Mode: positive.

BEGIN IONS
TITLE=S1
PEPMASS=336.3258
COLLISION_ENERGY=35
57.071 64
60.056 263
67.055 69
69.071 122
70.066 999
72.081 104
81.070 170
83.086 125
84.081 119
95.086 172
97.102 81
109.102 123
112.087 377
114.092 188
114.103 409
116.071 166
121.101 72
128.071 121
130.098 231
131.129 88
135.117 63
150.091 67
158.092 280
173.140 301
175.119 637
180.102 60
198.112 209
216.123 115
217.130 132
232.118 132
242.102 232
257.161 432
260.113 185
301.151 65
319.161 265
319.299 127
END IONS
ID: Composition C22H42NO+; not identified further. A better scan would help confirm this. Some main peaks are unassigned, so the spectrum may be mixed. It comes off at 701 s.

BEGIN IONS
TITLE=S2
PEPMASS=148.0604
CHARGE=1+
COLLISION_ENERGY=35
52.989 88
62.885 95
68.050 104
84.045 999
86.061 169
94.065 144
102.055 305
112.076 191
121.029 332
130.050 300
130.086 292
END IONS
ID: Likely formula C5H9NO4 ([M+H]+, ion C5H10NO4+). Likely class: Carboxylic acids and derivatives. A better scan would help confirm this. It comes off at 701 s.
Possible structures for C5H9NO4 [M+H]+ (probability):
  0.39 glutamic acid, NC(CCC(=O)O)C(=O)O
  0.18 threo-beta-Methylaspartic acid, CC(C(=O)O)C(N)C(=O)O
  0.05 4-Hydroxyglutamate semialdehyde, NC(CC(O)C=O)C(=O)O
  0.38 not listed
Assigned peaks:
  m/z 68.050 C4H6N+ loss of CH4O4
  m/z 84.045 C4H6NO+ loss of CH2O2 + H2O
  m/z 86.061 C4H8NO+ loss of CH2O3
  m/z 102.055 C4H8NO2+ loss of CH2O2
  m/z 130.050 C5H8NO3+ loss of H2O

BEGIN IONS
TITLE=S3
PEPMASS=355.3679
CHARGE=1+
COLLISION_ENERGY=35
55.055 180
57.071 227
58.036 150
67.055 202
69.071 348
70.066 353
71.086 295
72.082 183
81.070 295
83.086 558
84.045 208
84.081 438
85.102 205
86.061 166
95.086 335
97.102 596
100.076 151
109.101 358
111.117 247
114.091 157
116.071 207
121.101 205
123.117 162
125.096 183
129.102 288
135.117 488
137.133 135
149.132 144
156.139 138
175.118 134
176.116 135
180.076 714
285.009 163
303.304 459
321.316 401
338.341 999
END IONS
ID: Composition C22H47N2O+; not identified further. It comes off at 701 s.
Assigned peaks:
  m/z 55.055 C4H7+
  m/z 57.071 C4H9+
  m/z 67.055 C5H7+
  m/z 69.071 C5H9+
  m/z 70.066 C4H8N+
  m/z 71.086 C5H11+
  m/z 72.082 C4H10N+
  m/z 81.070 C6H9+
  m/z 83.086 C6H11+
  m/z 84.045 C4H6NO+
  m/z 84.081 C5H10N+
  m/z 85.102 C6H13+
  m/z 86.061 C4H8NO+
  m/z 95.086 C7H11+
  m/z 97.102 C7H13+
  m/z 100.076 C5H10NO+
  m/z 109.101 C8H13+
  m/z 111.117 C8H15+
  m/z 114.091 C6H12NO+
  m/z 121.101 C9H13+
  m/z 123.117 C9H15+
  m/z 125.096 C8H13O+
  m/z 129.102 C6H13N2O+
  m/z 135.117 C10H15+
  m/z 137.133 C10H17+
  m/z 149.132 C11H17+
  m/z 156.139 C9H18NO+ loss of C13H29N

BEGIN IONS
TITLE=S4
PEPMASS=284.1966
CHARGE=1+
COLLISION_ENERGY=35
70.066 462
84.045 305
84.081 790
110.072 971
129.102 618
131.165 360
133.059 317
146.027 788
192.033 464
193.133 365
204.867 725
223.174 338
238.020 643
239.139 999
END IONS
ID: Tentative composition C14H26N3O3+. It comes off at 703 s.
Assigned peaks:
  m/z 70.066 C4H8N+
  m/z 84.045 C4H6NO+
  m/z 84.081 C5H10N+
  m/z 110.072 C5H8N3+ loss of C9H18O3
  m/z 129.102 C6H13N2O+ loss of C8H13NO2
  m/z 193.133 C11H17N2O+ loss of C3H9NO2
  m/z 239.139 C12H19N2O3+ loss of C2H7N

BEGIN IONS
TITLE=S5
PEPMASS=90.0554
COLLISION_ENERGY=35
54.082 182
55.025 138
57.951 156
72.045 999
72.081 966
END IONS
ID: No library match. No confident formula. Mass differences fit H2O to 72.045. By mass alone: 72.045 C3H6NO+. It comes off at 703 s.

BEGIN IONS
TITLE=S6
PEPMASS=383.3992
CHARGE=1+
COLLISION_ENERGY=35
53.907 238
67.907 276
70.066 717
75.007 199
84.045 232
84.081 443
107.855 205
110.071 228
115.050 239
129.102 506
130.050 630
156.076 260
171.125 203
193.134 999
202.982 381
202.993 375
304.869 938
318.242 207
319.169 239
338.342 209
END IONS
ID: Tentative composition C24H51N2O+. Another ion of the same compound would help confirm this. Some main peaks are unassigned, so the spectrum may be mixed. It comes off at 703 s.

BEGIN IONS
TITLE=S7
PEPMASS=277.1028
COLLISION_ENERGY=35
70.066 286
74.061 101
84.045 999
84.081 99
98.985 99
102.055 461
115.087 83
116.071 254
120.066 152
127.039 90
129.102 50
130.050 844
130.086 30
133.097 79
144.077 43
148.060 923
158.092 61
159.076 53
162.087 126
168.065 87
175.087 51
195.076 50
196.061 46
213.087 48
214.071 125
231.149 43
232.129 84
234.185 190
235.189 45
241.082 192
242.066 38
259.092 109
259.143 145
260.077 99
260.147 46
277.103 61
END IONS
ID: Tentatively Glu-glu, NC(CCC(=O)O)C(=O)NC(CCC(=O)O)C(=O)O or a related isomer (C10H16N2O7, [M+H]+). Likely class: Carboxylic acids and derivatives. It comes off at 704 s.
Possible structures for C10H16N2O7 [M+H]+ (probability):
  0.59 Glu-glu, NC(CCC(=O)O)C(=O)NC(CCC(=O)O)C(=O)O
  0.03 .gamma.-Glutamyl-L-glutamic Acid, NC(CCC(=O)NC(CCC(=O)O)C(=O)O)C(=O)O
  0.38 not listed
Assigned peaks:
  m/z 70.066 C4H8N+
  m/z 74.061 C3H8NO+
  m/z 84.045 C4H6NO+ loss of C6H11NO6
  m/z 84.081 C5H10N+ loss of C5H7NO7
  m/z 102.055 C4H8NO2+ loss of C6H9NO5
  m/z 115.087 C5H11N2O+ loss of C5H6O6
  m/z 116.071 C5H10NO2+ loss of C5H7NO5
  m/z 120.066 C4H10NO3+ loss of C6H7NO4
  m/z 127.039 C6H7O3+ loss of C4H10N2O4
  m/z 129.102 C6H13N2O+ loss of C4H4O6
  m/z 130.050 C5H8NO3+ loss of C5H9NO4
  m/z 133.097 C5H13N2O2+ loss of C5H4O5
  m/z 148.060 C5H10NO4+ loss of C5H7NO3
  m/z 159.076 C6H11N2O3+ loss of C4H6O4
  m/z 168.065 C8H10NO3+ loss of C2H7NO4
  m/z 195.076 C9H11N2O3+ loss of CH6O4
  m/z 196.061 C9H10NO4+ loss of CH7NO3
  m/z 213.087 C9H13N2O4+ loss of CH2O2 + H2O
  m/z 214.071 C9H12NO5+ loss of CH5NO2
  m/z 241.082 C10H13N2O5+ loss of 2 H2O
  m/z 259.092 C10H15N2O6+ loss of H2O
  m/z 260.077 C10H14NO7+ loss of NH3
  m/z 277.103 C10H17N2O7+ precursor

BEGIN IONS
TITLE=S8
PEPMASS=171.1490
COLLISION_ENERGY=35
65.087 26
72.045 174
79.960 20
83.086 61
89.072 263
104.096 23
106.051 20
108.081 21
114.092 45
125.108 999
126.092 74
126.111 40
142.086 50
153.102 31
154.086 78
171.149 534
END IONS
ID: Likely formula C9H18N2O ([M+H]+, ion C9H19N2O+). The spectrum may be mixed. It comes off at 706 s.
Assigned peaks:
  m/z 72.045 C3H6NO+ loss of C6H13N
  m/z 83.086 C6H11+ loss of C3H8N2O
  m/z 89.072 C3H9N2O+ loss of C6H10
  m/z 114.092 C6H12NO+ loss of C3H7N
  m/z 125.108 C7H13N2+ loss of C2H6O
  m/z 126.092 C7H12NO+ loss of C2H7N
  m/z 171.149 C9H19N2O+ precursor

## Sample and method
Organism or sample type: Bacteroides thetaiotaomicron
Mass spectrometer: Thermo Q-Exactive HF
Treatment: 13C-labelled inulin tracer
Material: microbial cells
Method: HILIC-HRMS
Strain: ATCC 29148
Time: 24 h
Sample: sample source: Bacteroides thetaiotaomicron cells
Project: Investigation of polyamine biosynthesis and metabolism in gut microbiome by stale isotope resolved metabolomics
Accession: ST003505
